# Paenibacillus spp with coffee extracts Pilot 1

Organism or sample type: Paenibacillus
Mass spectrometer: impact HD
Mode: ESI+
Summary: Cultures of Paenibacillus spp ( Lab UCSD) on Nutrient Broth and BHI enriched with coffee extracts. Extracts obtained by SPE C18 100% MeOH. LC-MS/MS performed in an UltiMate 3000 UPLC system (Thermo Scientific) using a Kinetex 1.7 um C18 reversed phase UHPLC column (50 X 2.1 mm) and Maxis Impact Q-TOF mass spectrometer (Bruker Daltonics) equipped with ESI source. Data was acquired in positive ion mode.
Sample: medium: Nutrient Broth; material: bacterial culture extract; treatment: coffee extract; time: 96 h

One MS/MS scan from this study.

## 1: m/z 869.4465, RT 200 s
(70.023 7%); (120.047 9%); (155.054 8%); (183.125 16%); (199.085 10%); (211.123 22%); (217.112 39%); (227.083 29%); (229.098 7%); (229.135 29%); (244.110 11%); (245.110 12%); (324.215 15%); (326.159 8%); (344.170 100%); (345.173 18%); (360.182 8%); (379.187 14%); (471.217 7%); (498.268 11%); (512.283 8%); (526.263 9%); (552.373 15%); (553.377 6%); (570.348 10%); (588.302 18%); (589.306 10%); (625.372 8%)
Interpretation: Formula: undetermined. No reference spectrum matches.
